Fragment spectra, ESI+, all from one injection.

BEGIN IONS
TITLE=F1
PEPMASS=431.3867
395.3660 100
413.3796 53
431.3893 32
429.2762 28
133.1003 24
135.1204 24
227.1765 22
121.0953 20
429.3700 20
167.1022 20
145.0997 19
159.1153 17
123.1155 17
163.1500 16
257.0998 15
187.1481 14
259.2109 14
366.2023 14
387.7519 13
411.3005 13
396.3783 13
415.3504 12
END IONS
The ion is C29H51O2+. Observed at 11.7 min.

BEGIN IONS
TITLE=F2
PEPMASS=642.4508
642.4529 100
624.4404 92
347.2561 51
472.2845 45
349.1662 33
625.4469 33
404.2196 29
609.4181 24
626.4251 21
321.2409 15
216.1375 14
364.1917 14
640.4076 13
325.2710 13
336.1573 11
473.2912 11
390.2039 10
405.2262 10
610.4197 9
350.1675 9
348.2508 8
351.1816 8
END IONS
Neutral losses: H2O to 624.4404. Tentative formulas, best first: C42H60NO4+ (score 0.71, explains 88%); C34H64N3O6S+ (score 0.28, explains 96%). If C42H60NO4+: main product ions: 624.4404 C42H58NO3+, 472.2845 C31H38NO3+, 404.2196 C26H30NO3+, 390.2039 C25H28NO3+, 364.1917 C23H26NO3+, 348.2508 C21H34NO3+, 347.2561 C22H35O3+, 336.1573 C21H22NO3+, 325.2710 C20H37O3+, 321.2409 C20H33O3+, 216.1375 C14H18NO+. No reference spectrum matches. Observed at 11.8 min.

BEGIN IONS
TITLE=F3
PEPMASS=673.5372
357.2760 100 C24H37O2+
358.2798 30
281.2466 20 C18H33O2+
299.0598 19
671.4797 16
670.4344 14
653.1221 13
373.2698 13 C24H37O3+
494.4814 12 C36H62+•
671.4268 12
375.2918 12
638.5198 12 C42H70O4+•
133.1000 12 C10H13+
149.0431 11 C5H9O5+
418.9991 11
223.0658 11
415.0353 10
489.0591 10
135.1166 10 C10H15+
512.5021 10
201.1647 9
355.2539 9
END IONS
Likely CCCCCCCCC=CCCCCCCCC(=O)OC1CCC2(C)C(C1)CC(O)C1C2CC(O)C2(C)C(C(C)CCC(=O)O)CCC12 or a close isomer (C42H72O6, [M+H]+). Confidence 0.75. Observed at 11.8 min.

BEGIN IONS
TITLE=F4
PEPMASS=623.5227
325.2718 100 C20H37O3+
279.2323 59 C18H31O2+
307.2634 50 C20H35O2+
621.4509 41
95.0847 40 C7H11+
243.2064 32
326.2728 29
165.1272 22 C11H17O+
161.1323 22 C12H17+
262.2243 19
261.2305 18
149.1337 15
253.2011 13
607.4802 12
620.4651 12
621.3639 12
173.1313 11 C13H17+
121.1021 11
81.0705 10 C6H9+
247.9346 10
576.4261 10
307.2308 10
END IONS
Likely formula C38H70O6 ([M+H]+, ion C38H71O6+). Confidence 0.75. Observed at 11.8 min.
Structure candidates for C38H70O6 [M+H]+, most likely first: CCCCCCC(O)CC=CCCCCCCCC(=O)OCCOC(=O)CCCCCCCC=CCC(O)CCCCCC (38%); none of these (62%)

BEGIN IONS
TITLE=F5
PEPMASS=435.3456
435.3461 100 C27H47O4+ precursor
153.0532 37 C8H9O3+
323.2172 27
309.2041 24 C18H29O4+
295.1877 19 C17H27O4+
417.3345 19 C27H45O3+ (H2O lost)
125.0587 18 C7H9O2+
337.2354 17 C20H33O4+ (C7H14 lost)
365.2648 16 C22H37O4+ (C5H10 lost)
351.2511 15 C21H35O4+ (C6H12 lost)
83.0845 12 C6H11+
193.1219 11 C12H17O2+
361.2720 11 C23H37O3+ (C4H10O lost)
267.1569 10 C15H23O4+
207.1349 10
265.1819 9
379.2822 9 C23H39O4+ (C4H8 lost)
97.1012 9 C7H13+
281.1837 8
277.1816 8
191.1006 8
333.2398 8 C21H33O3+
END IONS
Best ion formula, uncertain: C27H47O4+. Confidence 0.78. Observed at 11.8 min.

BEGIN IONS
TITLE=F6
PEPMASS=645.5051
645.5081 100 C38H70NaO6+ precursor
347.2577 62 C22H35O3+
643.4989 38
642.4776 22
348.2563 20
321.2382 18 C18H34NaO3+
626.4177 5
216.1410 5
624.4406 5
543.4362 5
353.2359 5
173.0823 5
177.1416 5
373.2755 5
643.5840 4
206.0600 4
364.1797 4
505.2867 4
204.9181 4
303.2391 4
279.2130 4
299.2523 4
END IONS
Best ion formula, uncertain: C38H70NaO6+. A better scan would help confirm this. Confidence 0.74. Observed at 11.8 min.
Structure candidates for C38H70O6 [M+Na]+, most likely first: CCCCCCCCC1OC1CCCCCCCC(=O)OCCOC(=O)CCCCCCCC1OC1CCCCCCCC (10%); CCCCCCC(O)CC=CCCCCCCCC(=O)OCCOC(=O)CCCCCCCC=CCC(O)CCCCCC (9%); none of these (81%)

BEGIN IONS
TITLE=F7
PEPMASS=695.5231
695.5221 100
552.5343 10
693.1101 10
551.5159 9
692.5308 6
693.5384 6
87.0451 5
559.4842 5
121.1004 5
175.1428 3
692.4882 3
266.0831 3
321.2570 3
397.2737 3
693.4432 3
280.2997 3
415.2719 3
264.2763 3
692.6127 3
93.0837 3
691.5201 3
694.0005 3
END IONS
The ion is C42H72NaO6+. Another ion of the same compound would help confirm this. Observed at 11.8 min.

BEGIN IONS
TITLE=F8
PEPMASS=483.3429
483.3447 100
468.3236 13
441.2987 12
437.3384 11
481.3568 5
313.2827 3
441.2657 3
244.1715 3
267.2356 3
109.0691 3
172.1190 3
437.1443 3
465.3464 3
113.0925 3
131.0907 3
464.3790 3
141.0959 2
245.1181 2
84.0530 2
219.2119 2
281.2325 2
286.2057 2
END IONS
Neutral losses: CH2O2 to 437.3384. Formula: undetermined. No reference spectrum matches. Observed at 11.9 min.

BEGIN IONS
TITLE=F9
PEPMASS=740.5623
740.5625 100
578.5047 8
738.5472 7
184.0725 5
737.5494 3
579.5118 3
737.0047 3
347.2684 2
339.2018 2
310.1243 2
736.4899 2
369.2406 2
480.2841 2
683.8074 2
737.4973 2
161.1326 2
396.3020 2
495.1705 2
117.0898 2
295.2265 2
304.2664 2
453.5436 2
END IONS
Neutral losses: C6H10O5 to 578.5047. Small ions: 161.1326 C12H17+. Formula: undetermined. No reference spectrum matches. Observed at 11.9 min.

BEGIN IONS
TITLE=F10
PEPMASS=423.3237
165.0899 100 C10H13O2+
205.1210 35 C13H17O2+
423.3232 25 C29H43O2+ precursor
81.0685 19 C6H9+
401.3208 16
191.1061 15 C12H15O2+
341.2468 15 C23H33O2+ (C6H10 lost)
137.1283 14
421.3643 12
149.0302 10
123.1148 10
166.0942 10
119.0833 8
149.1251 8
121.0997 8 C9H13+
205.1980 8
95.0854 8 C7H11+
163.1458 7
207.2126 6
219.0613 6
79.0575 5
339.1934 5
END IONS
Best ion formula, uncertain: C29H43O2+. Class: Prenol lipids. Confidence 0.84. Observed at 11.9 min.
Structure candidates for C29H42O2 [M+H]+, most likely first: CC(C)=CCCC(C)=CC=CC(C)=CCCC1(C)CCc2c(C)c(O)c(C)c(C)c2O1 (10%); none of these (90%)

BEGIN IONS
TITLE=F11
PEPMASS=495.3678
495.3670 100 C29H51O6+ precursor
419.3512 26 C27H47O3+ (C2H4O3 lost)
125.0587 24 C7H9O2+
169.0482 20 C8H9O4+
153.0531 18 C8H9O3+
123.0439 11 C7H7O2+
300.2807 10 C22H36+•
363.3253 10 C24H43O2+
216.1375 8
123.0838 6
282.2825 6
493.3244 6
211.1014 6
139.0723 6
188.1077 6
364.3264 6
437.3736 6
493.2290 6
266.2225 5
121.1030 5
85.1008 5 C6H13+
234.1481 5
END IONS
Best ion formula, uncertain: C29H51O6+. Confidence 0.60. Observed at 12.0 min.

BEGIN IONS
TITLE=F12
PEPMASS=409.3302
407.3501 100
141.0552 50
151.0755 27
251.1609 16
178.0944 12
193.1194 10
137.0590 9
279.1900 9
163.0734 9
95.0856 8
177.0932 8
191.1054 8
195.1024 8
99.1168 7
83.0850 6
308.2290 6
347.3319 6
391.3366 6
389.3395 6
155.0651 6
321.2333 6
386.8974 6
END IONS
Small ions: 99.1168 C7H15+, 95.0856 C7H11+, 83.0850 C6H11+. Formula: undetermined. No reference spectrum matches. Observed at 12.0 min.

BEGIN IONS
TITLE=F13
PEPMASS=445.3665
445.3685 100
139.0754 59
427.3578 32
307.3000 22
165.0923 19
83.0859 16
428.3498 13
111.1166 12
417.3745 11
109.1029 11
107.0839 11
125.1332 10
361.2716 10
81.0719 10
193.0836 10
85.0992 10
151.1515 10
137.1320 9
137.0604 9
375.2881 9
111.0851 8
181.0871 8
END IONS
Best ion formula, uncertain: C29H49O3+. Observed at 12.0 min.

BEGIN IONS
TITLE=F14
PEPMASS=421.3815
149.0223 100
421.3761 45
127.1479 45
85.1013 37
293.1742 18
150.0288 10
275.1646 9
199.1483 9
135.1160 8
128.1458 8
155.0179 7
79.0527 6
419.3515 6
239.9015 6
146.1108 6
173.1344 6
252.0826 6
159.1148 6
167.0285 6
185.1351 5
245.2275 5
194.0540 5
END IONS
Small ions: 135.1160 C10H15+, 127.1479 C9H19+, 85.1013 C6H13+. Formula: undetermined. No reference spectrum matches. Observed at 12.1 min.

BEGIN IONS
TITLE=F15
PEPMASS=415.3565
151.0749 100 C9H11O2+
415.3566 69 C28H47O2+ precursor
177.0885 27
205.1205 22 C13H17O2+
191.1054 15 C12H15O2+
149.0238 13
97.1017 10 C7H13+
189.1290 9
413.2917 7
152.0797 6
413.3308 6
113.1346 6
275.1559 6
161.0941 6
413.2351 5
189.1649 5
393.2256 5
127.1463 5
173.1024 5
201.0942 5
177.0217 5
219.1328 5
END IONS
Best ion formula, uncertain: C28H47O2+. Confidence 0.84. Observed at 12.1 min.
Structure candidates for C28H46O2 [M+H]+, most likely first: CC(C)=CCCC(C)CCCC(C)CCCC1(C)CCc2cc(O)c(C)c(C)c2O1 (14%); CC(=CCCC(C)CCCC1(C)CCc2c(C)c(O)cc(C)c2O1)CCCC(C)C (12%); CC(=CCCC(C)CCCC1(C)CCc2cc(O)c(C)c(C)c2O1)CCCC(C)C (12%); CC(C)=CCCC(C)CCCC(C)CCCC1(C)CCc2c(C)c(O)cc(C)c2O1 (12%); CC(=CCCC1(C)CCc2cc(O)c(C)c(C)c2O1)CCCC(C)CCCC(C)C (10%); none of these (40%)

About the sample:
Organism: Mus musculus
Acquired on: Bruker impact HD (Q-TOF)
Preparation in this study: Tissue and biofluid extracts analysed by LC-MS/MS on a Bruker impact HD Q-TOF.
Time: embryonic day 17.5
Material: feces
Treatment: saline (vehicle control)
Study: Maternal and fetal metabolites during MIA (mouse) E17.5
Keywords: Microbiome, pregnancy, fetomaternal
